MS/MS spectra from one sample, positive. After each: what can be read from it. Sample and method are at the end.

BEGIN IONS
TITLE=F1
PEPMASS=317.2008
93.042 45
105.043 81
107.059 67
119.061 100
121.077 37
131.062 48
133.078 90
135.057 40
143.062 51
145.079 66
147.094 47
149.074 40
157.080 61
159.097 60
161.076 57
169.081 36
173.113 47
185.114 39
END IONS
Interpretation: Low-mass fragments fit 119.061 C7H7N2+. It comes off at 356 s.

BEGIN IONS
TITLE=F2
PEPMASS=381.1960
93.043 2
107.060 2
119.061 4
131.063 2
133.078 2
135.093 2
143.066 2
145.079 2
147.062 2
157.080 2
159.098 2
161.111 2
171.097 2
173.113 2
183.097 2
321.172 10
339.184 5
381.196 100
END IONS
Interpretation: Losses from the precursor: C2H2O to 339.184. Low-mass fragments fit 107.060 C6H7N2+. It comes off at 356 s.

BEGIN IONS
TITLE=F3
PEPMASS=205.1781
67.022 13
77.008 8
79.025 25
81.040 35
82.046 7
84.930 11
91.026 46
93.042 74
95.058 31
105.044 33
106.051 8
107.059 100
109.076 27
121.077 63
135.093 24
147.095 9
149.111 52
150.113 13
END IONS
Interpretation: Unknown. It comes off at 356 s.

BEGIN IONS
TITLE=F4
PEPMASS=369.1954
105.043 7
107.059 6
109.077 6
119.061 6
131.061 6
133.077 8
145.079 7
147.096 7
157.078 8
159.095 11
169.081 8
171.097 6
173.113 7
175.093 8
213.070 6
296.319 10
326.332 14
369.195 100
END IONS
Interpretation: No annotation. It comes off at 360 s.

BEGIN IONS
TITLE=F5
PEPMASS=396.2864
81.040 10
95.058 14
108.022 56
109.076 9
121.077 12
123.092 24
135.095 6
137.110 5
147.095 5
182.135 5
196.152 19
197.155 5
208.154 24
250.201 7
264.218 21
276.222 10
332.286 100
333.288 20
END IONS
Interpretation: Low-mass fragments fit 123.092 C7H11N2+, 109.076 C6H9N2+. It comes off at 364 s.

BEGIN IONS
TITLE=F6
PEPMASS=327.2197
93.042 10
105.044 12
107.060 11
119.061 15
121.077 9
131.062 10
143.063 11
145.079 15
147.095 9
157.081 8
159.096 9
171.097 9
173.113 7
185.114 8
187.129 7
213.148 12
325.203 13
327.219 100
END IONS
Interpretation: Low-mass fragments fit 119.061 C7H7N2+, 107.060 C6H7N2+. It comes off at 366 s.

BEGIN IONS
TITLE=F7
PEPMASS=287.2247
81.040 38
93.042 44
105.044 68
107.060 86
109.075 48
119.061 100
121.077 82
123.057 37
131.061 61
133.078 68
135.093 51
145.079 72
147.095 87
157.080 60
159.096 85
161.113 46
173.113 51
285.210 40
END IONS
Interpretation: Unknown. It comes off at 368 s.

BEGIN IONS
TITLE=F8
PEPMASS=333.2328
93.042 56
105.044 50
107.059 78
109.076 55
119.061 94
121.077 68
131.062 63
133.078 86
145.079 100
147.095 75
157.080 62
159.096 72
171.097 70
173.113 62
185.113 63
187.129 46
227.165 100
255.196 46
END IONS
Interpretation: Low-mass fragments fit 119.061 C7H7N2+, 109.076 C6H9N2+. It comes off at 368 s.

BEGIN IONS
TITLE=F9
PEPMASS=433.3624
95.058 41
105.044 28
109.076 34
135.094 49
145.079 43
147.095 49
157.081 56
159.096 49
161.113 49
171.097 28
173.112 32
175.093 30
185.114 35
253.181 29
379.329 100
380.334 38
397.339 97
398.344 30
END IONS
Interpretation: Losses from the precursor: 2 H2O to 397.339. Low-mass fragments fit 109.076 C6H9N2+. It comes off at 370 s.

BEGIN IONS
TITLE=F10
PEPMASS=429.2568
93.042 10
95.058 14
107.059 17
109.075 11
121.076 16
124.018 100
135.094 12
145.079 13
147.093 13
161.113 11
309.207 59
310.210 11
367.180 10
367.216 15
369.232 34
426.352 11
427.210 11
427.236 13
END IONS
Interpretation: Unassigned. It comes off at 371 s.

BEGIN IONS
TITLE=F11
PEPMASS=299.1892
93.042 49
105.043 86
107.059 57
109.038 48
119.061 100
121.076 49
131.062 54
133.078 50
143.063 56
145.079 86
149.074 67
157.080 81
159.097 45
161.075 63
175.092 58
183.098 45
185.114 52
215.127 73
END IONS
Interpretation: Unassigned. It comes off at 372 s.

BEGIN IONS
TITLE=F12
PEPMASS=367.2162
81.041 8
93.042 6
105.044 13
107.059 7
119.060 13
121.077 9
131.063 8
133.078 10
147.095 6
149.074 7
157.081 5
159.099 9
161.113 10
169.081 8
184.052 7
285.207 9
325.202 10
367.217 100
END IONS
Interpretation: Low-mass fragments fit 119.060 C7H7N2+, 105.044 C6H5N2+. It comes off at 380 s.

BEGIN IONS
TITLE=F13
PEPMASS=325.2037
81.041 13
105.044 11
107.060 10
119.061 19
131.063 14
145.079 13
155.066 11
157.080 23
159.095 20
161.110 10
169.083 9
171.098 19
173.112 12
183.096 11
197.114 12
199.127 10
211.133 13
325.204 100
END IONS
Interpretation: Low-mass fragments fit 119.061 C7H7N2+. It comes off at 384 s.

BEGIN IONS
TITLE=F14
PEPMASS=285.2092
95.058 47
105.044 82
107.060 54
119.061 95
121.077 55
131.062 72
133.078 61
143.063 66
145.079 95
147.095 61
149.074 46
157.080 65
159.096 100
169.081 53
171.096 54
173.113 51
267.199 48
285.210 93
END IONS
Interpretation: Losses from the precursor: H2O to 267.199. It comes off at 384 s.

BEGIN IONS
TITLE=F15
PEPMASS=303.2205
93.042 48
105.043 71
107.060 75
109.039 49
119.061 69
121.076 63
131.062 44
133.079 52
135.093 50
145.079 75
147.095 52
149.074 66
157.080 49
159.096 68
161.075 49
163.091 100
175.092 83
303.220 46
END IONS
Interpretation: No annotation. It comes off at 384 s.

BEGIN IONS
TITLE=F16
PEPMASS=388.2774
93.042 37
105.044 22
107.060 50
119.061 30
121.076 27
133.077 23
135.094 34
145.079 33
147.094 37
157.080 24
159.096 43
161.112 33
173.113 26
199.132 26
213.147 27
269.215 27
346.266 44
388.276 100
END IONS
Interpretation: Losses from the precursor: C2H2O to 346.266. Low-mass fragments fit 107.060 C6H7N2+. It comes off at 395 s.

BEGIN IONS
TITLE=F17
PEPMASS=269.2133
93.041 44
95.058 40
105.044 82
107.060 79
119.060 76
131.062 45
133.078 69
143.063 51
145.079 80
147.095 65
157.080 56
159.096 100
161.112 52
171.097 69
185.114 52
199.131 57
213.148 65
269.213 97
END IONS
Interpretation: Not annotated. It comes off at 400 s.

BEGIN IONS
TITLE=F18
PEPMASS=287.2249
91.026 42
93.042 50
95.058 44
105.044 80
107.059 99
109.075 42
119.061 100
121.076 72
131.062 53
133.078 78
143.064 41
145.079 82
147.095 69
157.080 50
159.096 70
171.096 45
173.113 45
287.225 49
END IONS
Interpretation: Low-mass fragments fit 119.061 C7H7N2+. It comes off at 401 s.

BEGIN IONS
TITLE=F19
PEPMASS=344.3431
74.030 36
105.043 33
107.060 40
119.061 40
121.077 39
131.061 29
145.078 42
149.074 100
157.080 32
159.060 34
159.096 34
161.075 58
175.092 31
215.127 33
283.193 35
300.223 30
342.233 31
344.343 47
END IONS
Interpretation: Low-mass fragments fit 119.061 C7H7N2+. It comes off at 404 s.

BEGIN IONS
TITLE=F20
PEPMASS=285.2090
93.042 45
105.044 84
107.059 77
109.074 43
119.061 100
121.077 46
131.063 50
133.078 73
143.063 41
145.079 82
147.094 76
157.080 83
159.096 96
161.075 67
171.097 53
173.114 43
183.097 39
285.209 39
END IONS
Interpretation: Low-mass fragments fit 119.061 C7H7N2+. It comes off at 407 s.

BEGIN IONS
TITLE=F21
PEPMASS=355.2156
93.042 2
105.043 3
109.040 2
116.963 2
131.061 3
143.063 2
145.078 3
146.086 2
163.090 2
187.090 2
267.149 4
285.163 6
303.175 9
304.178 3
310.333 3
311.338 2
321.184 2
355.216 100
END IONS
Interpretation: No confident match or formula. It comes off at 409 s.

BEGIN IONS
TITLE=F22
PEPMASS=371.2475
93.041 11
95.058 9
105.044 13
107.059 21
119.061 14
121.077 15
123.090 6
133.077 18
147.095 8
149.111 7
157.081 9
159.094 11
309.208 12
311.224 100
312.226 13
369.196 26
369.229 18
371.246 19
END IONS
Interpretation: Low-mass fragments fit 119.061 C7H7N2+. It comes off at 410 s.

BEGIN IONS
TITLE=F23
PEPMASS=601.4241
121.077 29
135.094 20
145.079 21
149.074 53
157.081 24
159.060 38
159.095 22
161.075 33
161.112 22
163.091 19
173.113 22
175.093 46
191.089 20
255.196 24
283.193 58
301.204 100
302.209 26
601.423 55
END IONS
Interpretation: Unknown. It comes off at 410 s.

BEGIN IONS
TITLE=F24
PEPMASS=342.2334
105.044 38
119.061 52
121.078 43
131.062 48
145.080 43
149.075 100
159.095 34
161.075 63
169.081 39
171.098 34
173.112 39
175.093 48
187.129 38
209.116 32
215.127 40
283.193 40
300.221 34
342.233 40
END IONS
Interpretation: Losses from the precursor: C2H2O to 300.221. Low-mass fragments fit 119.061 C7H7N2+. It comes off at 412 s.

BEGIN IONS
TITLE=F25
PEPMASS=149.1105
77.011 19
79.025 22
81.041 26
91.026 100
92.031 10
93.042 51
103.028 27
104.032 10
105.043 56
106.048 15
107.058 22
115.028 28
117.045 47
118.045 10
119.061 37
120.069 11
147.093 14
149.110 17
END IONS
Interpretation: Unknown. It comes off at 413 s.

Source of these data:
Organism or sample type: Sarcophyton glaucum
Mass spectrometer: maXis
Preparation in this study: Dried coral extracted with dichloromethane-methanol (1:1); internal standard added; reverse-phase C18 LC, ESI positive, maXis QTOF.
This injection: extract: dichloromethane-methanol (1:1); genotype: clade D; latitude and longitude as deposited: 7.21 N, 134.38 E; material: soft coral tissue, dried; method: C18 reverse phase, ESI positive, maXis
Project: Sarcophyton coral samples from Palau
